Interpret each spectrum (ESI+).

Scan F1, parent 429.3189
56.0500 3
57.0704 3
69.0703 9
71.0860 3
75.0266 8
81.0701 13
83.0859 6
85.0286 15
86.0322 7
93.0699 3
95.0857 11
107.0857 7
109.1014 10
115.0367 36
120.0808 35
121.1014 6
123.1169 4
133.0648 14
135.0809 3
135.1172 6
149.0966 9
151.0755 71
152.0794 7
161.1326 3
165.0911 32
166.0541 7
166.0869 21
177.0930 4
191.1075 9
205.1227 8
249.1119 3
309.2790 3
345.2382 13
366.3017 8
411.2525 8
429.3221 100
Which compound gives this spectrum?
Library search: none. No confident formula. Small ions: 135.1172 C10H15+, 123.1169 C9H15+, 121.1014 C9H13+, 120.0808 C8H10N+, 109.1014 C8H13+, 107.0857 C8H11+, 95.0857 C7H11+, 85.0286 C4H5O2+, 83.0859 C6H11+, 81.0701 C6H9+, 69.0703 C5H9+. Possible markers: 120.0808 (phenylalanine immonium). tR 5.4 min.

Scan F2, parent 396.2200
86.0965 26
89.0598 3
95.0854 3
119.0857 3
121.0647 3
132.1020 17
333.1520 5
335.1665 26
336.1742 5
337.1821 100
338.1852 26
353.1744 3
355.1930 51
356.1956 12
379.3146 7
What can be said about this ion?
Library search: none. Formula candidates: C21H34NO4S+, score 0.60; C24H30NO4+, score 0.39. Top candidate: [M+H]+ of C21H33NO4S. If C21H34NO4S+: fragments: 355.1930 C19H31O4S+, 337.1821 C19H29O3S+, 335.1665 C19H27O3S+, 333.1520 C19H25O3S+, 132.1020 C6H14NO2+, 86.0965 C5H12N+. tR 5.4 min.

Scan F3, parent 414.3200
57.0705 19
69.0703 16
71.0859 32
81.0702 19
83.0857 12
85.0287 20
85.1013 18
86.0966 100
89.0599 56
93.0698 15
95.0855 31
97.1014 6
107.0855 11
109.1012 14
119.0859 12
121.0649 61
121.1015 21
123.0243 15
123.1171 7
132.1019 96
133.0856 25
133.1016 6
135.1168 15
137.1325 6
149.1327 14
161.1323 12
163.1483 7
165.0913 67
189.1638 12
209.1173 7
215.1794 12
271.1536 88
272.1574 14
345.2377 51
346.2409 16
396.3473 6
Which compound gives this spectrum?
Ion C23H44NO5+, likely [M+H]+ of C23H43NO5; structure open. tR 5.4 min.
Candidates for C23H43NO5 [M+H]+, with the chance of each: 20% CC(C)CC(NC(=O)CCCCCCCCCCCCCCCC(=O)O)C(=O)O (in silico); 80% other
Annotated peaks: 271.1536 = C14H23O5+; 215.1794 = C16H23+; 209.1173 = C12H17O3+; 189.1638 = C14H21+; 165.0913 = C10H13O2+; 163.1483 = C12H19+; 161.1323 = C12H17+; 149.1327 = C11H17+; 137.1325 = C10H17+; 135.1168 = C10H15+; 133.1016 = C10H13+; 132.1019 = C6H14NO2+; 123.1171 = C9H15+; 121.1015 = C9H13+; 121.0649 = C8H9O+; 119.0859 = C9H11+; 109.1012 = C8H13+; 107.0855 = C8H11+; 97.1014 = C7H13+; 95.0855 = C7H11+; 93.0698 = C7H9+; 86.0966 = C5H12N+; 85.1013 = C6H13+; 85.0287 = C4H5O2+; 83.0857 = C6H11+; 81.0702 = C6H9+; 71.0859 = C5H11+; 69.0703 = C5H9+; 57.0705 = C4H9+

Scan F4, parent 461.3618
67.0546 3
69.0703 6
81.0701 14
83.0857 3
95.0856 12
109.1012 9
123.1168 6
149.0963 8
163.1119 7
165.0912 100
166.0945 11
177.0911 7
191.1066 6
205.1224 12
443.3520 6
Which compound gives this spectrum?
Tentatively 13'-carboxy-alpha-tocopherol, Cc1c(C)c2c(c(C)c1O)CCC(C)(CCCC(C)CCCC(C)CCCC(C)C(=O)O)O2 or a related isomer (C29H48O4, [M+H]+). Likely class: Prenol lipids. tR 5.4 min.
Candidates for C29H48O4 [M+H]+, with the chance of each: 55% 13'-carboxy-alpha-tocopherol, Cc1c(C)c2c(c(C)c1O)CCC(C)(CCCC(C)CCCC(C)CCCC(C)C(=O)O)O2; 45% other
Annotated peaks: 443.3520 = C29H47O3+; 205.1224 = C13H17O2+; 191.1066 = C12H15O2+; 177.0911 = C11H13O2+; 165.0912 = C10H13O2+; 163.1119 = C11H15O+; 149.0963 = C10H13O+; 123.1168 = C9H15+; 109.1012 = C8H13+; 95.0856 = C7H11+; 81.0701 = C6H9+; 69.0703 = C5H9+

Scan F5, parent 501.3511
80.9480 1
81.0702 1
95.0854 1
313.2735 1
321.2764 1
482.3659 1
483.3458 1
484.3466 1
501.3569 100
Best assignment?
Ion C29H50NaO5+, likely [M+Na]+ of C29H50O5; structure open. Likely class: Prenol lipids. This ion alone may not settle the call. tR 5.5 min.
Annotated peaks: 501.3569 = precursor; 483.3458 = C29H48NaO4+; 313.2735 = C19H37O3+; 95.0854 = C7H11+; 81.0702 = C6H9+

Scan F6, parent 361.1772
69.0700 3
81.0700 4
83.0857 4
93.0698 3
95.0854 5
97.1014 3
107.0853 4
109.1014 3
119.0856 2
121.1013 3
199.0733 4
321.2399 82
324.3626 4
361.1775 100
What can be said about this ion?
Ion formula probably C19H30KO4+. This ion alone may not settle the call. tR 5.5 min.

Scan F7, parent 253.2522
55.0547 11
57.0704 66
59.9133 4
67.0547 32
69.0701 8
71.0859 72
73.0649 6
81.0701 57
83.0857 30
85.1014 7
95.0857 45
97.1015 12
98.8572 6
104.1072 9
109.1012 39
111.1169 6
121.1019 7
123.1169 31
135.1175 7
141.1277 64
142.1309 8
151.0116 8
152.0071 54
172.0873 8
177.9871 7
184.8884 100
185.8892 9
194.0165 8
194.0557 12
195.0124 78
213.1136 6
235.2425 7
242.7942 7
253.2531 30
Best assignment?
Composition C17H33O+; not identified further. Likely class: Fatty Acyls. A better scan would help confirm this. tR 5.5 min.
Annotated peaks: 253.2531 = precursor; 235.2425 = C17H31+; 141.1277 = C9H17O+; 135.1175 = C10H15+; 123.1169 = C9H15+; 121.1019 = C9H13+; 111.1169 = C8H15+; 109.1012 = C8H13+; 97.1015 = C7H13+; 95.0857 = C7H11+; 85.1014 = C6H13+; 83.0857 = C6H11+; 81.0701 = C6H9+; 73.0649 = C4H9O+; 71.0859 = C5H11+; 69.0701 = C5H9+; 67.0547 = C5H7+; 57.0704 = C4H9+; 55.0547 = C4H7+

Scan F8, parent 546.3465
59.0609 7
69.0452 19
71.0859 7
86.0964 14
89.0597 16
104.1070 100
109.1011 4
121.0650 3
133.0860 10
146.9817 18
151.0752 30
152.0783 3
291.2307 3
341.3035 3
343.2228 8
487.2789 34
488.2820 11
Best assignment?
A weak lead: LPC 18:0, C26H54NO7P, [M+Na]+. tR 5.4 min.
Annotated peaks: 487.2789 = C23H45NaO7P+; 343.2228 = C15H36O6P+; 151.0752 = C9H11O2+; 146.9817 = C2H5NaO4P+; 104.1070 = C5H14NO+; 86.0964 = C5H12N+; 71.0859 = C5H11+

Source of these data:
Organism: Mus musculus
Mass spectrometer: Q Exactive
Preparation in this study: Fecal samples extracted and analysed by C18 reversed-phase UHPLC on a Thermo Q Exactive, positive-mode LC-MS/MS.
This injection: treatment: control (no sleep disruption); medium: high-fat diet; strain: C57BL/6N; latitude and longitude as deposited: 42.06 N, 87.67 W; time: day 4 of sleep disruption; method: C18 RP UHPLC, Q Exactive, positive mode; material: feces
Title: ONR MouseStudy
Keywords: Sleep Disruption
